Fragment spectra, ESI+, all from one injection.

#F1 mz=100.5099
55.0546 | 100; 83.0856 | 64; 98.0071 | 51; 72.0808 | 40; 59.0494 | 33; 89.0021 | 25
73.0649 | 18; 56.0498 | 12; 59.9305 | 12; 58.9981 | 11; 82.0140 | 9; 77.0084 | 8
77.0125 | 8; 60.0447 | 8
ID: No confident formula. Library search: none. Elutes at 592 s.

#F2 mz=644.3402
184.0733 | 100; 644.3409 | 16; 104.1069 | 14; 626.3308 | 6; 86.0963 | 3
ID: Candidate ion formulas, none certain: C28H55NO13P+ (94% of fragment height); C35H50NO10+ (94% of fragment height). If right, neutral C28H54NO13P, [M+H]+. If C28H55NO13P+: main product ions: 626.3308 C28H53NO12P+, 184.0733 C5H15NO4P+, 104.1069 C5H14NO+. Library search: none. Elutes at 592 s.

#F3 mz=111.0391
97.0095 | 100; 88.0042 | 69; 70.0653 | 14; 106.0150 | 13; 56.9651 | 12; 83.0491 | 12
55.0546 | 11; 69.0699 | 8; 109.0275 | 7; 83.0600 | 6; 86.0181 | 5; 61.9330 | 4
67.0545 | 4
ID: No confident formula. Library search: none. Elutes at 592 s.

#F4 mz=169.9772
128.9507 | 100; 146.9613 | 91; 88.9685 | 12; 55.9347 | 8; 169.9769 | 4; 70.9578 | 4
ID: Likely inorganic or metal-containing ion. (p = 0.80). Elutes at 592 s.

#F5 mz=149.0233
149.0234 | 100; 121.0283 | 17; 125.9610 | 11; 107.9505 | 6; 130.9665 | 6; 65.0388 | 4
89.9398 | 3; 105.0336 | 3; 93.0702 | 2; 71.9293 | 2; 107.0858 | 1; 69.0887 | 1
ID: Likely inorganic or metal-containing ion. (p = 0.80). Elutes at 593 s.

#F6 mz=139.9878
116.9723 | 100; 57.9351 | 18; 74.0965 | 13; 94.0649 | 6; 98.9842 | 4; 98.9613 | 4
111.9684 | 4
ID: Likely inorganic or metal-containing ion. (p = 0.80). Elutes at 593 s.

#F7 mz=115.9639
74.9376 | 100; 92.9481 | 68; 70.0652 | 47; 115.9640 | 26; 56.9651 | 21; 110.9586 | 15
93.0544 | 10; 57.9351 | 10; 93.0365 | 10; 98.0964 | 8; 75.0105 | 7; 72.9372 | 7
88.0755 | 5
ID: Reads as nickel adduct ion (NiC2H4NO+). (p = 0.82). Elutes at 593 s.

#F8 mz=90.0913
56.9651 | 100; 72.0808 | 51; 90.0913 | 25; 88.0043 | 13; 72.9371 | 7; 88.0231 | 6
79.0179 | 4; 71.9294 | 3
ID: Ion formula C4H12NO+; adduct and structure open. This ion alone may not settle the call. Much of the strong signal is not assigned to this ion. Elutes at 594 s.

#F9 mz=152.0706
152.0706 | 100 <C8H10NO2+ (precursor)>; 110.0600 | 65 <C6H8NO+ loss of C2H2O>; 91.0541 | 13 <C7H7+ loss of CH3NO2>; 134.0605 | 4 <C8H8NO+ loss of H2O>; 106.0654 | 3 <C7H8N+ loss of CH2O2>; 59.0733 | 3
ID: Likely Acetaminophen, CC(=O)Nc1ccc(O)cc1 (C8H9NO2, [M+H]+). (p = 0.77). Elutes at 596 s.
Chance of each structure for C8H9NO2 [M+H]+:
  Acetaminophen, CC(=O)Nc1ccc(O)cc1: 0.77
  something else: 0.23

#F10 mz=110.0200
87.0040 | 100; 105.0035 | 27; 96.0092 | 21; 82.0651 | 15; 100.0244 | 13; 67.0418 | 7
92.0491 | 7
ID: Reads as magnesium adduct ion (MgC2H4N3O+). This scan alone may not settle the call. (p = 0.90). Elutes at 596 s.

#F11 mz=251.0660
251.0660 | 100 <C11H11N2O5+ (precursor)>; 135.0552 | 58 <C7H7N2O+>; 233.0554 | 35 <C11H9N2O4+ loss of H2O>; 205.0607 | 25 <C10H9N2O3+ loss of CH2O2>; 161.0707 | 20 <C9H9N2O+ loss of C2H2O4>; 191.0447 | 12 <C9H7N2O3+ loss of C2H4O2>
187.0504 | 6 <C10H7N2O2+ loss of CH2O2 + H2O>; 215.0450 | 5 <C11H7N2O3+ loss of 2 H2O>; 92.0820 | 2
ID: Tentatively 2-(1,3-benzoxazol-2-ylamino)butanedioic acid, O=C(O)CC(Nc1nc2ccccc2o1)C(=O)O (C11H10N2O5, [M+H]+). Class: Carboxylic acids and derivatives. (p = 0.59). Elutes at 597 s.
Chance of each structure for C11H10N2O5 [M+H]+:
  2-(1,3-benzoxazol-2-ylamino)butanedioic acid, O=C(O)CC(Nc1nc2ccccc2o1)C(=O)O: 0.59
  O=C(O)CC(C(=O)O)n1c(=O)[nH]c2ccccc21 (in silico): 0.05
  something else: 0.36

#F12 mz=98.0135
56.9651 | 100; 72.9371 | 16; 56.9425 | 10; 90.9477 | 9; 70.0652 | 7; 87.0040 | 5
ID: Likely inorganic or metal-containing ion. (p = 0.80). Elutes at 598 s.

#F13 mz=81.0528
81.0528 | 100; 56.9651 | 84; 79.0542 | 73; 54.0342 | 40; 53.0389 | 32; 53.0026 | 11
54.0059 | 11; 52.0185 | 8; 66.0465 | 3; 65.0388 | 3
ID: No confident formula. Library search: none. Elutes at 598 s.

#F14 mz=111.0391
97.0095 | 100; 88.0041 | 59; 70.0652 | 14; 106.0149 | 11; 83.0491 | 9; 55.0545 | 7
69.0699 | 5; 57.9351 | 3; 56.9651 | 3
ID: No confident formula. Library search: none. Elutes at 599 s.

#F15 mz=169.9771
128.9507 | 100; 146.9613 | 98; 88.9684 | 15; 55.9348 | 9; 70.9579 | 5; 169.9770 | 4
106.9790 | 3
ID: Likely inorganic or metal-containing ion. (p = 0.80). Elutes at 599 s.

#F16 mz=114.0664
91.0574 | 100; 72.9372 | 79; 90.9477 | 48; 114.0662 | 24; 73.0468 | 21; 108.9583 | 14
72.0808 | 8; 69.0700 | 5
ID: Tentative composition C4H8N3O+. This spectrum alone may not be enough to confirm it. Much of the strong signal is not assigned to this ion. Elutes at 599 s.

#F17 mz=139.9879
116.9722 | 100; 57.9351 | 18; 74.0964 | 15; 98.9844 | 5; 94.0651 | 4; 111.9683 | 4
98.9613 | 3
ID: Likely inorganic or metal-containing ion. (p = 0.80). Elutes at 599 s.

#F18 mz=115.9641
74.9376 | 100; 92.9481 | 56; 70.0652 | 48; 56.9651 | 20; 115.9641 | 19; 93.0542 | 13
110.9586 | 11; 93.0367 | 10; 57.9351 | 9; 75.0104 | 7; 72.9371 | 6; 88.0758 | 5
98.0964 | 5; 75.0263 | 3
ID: Reads as nickel adduct ion (NiC2H4NO+). (p = 0.82). Elutes at 599 s.

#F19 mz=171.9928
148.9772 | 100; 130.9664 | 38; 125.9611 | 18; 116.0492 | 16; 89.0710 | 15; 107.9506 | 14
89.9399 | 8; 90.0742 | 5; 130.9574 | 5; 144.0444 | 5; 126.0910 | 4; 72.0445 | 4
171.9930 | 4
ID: Likely inorganic or metal-containing ion. (p = 0.80). Elutes at 600 s.

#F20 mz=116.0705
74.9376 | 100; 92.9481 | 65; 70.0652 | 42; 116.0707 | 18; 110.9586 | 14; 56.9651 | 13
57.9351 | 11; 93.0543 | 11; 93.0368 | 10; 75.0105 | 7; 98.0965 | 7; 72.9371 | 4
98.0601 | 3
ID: Ion formula C5H10NO2+; adduct and structure open. Much of the strong signal is not assigned to this ion. Elutes at 600 s.

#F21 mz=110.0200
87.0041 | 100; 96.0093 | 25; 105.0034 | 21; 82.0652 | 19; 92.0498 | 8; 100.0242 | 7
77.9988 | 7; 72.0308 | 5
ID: Reads as magnesium adduct ion (MgC2H4N3O+). This scan alone may not settle the call. (p = 0.90). Elutes at 603 s.

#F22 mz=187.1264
88.0216 | 100 <C3H6NS+ loss of C6H13N>; 187.1264 | 87 <C9H19N2S+ (precursor)>; 83.0856 | 20 <C6H11+>; 181.9507 | 11; 55.9346 | 9; 163.9409 | 8
145.1338 | 7; 123.9451 | 6; 142.0523 | 5; 167.0171 | 5; 142.0686 | 5 <C7H12NS+ loss of C2H7N>
ID: Tentatively 3-cyclohexyl-1,1-dimethylthiourea, CN(C)C(=S)NC1CCCCC1 (C9H18N2S, [M+H]+). This scan alone may not settle the call. (p = 0.53). Elutes at 603 s.
Chance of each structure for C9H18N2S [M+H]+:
  3-cyclohexyl-1,1-dimethylthiourea, CN(C)C(=S)NC1CCCCC1: 0.53
  something else: 0.47

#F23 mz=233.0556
153.0287 | 100 <C6H5N2O3+ loss of C5H4O>; 135.0554 | 26 <C7H7N2O+ loss of C4H2O3>; 146.0602 | 17 <C9H8NO+ loss of C2HNO3>; 161.0710 | 15 <C9H9N2O+ loss of C2O3>; 125.9358 | 14; 172.0394 | 12 <C10H6NO2+ loss of CH3NO2>
145.0395 | 7 <C8H5N2O+ loss of C3H4O3>; 233.0575 | 7 <C11H9N2O4+ (precursor)>; 187.0506 | 6 <C10H7N2O2+ loss of CH2O2>; 99.0076 | 6 <C4H3O3+>; 119.0606 | 5 <C7H7N2+>; 147.0554 | 4 <C8H7N2O+ loss of C3H2O3>
92.0807 | 3; 215.0444 | 3
ID: Ion C11H9N2O4+, likely [M+H]+ of C11H8N2O4; structure open. (p = 0.76). Elutes at 604 s.
Chance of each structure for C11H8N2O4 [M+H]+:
  O=C(O)C=CC(=O)c1ccc2[nH]c(=O)[nH]c2c1: 0.26
  something else: 0.74

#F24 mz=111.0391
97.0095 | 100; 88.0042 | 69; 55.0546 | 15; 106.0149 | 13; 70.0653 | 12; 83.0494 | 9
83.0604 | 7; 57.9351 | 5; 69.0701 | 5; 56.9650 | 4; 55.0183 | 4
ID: No confident formula. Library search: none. Elutes at 606 s.

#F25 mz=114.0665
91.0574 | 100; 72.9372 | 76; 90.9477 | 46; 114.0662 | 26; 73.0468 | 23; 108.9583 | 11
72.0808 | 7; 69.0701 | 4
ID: Tentative composition C4H8N3O+. This spectrum alone may not be enough to confirm it. Much of the strong signal is not assigned to this ion. Elutes at 606 s.

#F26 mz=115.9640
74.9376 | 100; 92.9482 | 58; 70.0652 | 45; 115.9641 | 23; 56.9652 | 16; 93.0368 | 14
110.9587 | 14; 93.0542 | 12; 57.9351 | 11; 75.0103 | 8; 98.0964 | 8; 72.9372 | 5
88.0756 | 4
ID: Likely inorganic or metal-containing ion. (p = 0.80). Elutes at 606 s.

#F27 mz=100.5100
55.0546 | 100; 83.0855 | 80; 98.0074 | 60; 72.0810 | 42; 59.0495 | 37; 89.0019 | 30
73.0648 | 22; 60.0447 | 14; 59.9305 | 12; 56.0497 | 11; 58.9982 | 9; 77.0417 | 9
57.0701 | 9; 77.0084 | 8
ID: No confident formula. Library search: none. Elutes at 607 s.

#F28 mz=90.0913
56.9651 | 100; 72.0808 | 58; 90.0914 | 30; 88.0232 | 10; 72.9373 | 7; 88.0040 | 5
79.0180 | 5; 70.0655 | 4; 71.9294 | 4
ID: Ion formula C4H12NO+; adduct and structure open. Much of the strong signal is not assigned to this ion. Elutes at 607 s.

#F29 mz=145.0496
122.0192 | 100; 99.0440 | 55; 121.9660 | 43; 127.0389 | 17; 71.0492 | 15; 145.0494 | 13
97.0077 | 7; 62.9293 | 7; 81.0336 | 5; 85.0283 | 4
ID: Ion formula C6H9O4+; adduct and structure open. Much of the strong signal is not assigned to this ion. Elutes at 607 s.

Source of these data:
Species: Homo sapiens
Material: serum
Method: LC-MS/MS positive, data-dependent MS2 setting IE1
Data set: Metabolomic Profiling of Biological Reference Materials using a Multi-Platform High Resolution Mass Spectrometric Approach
Tags: Metabolomics, Biofluid
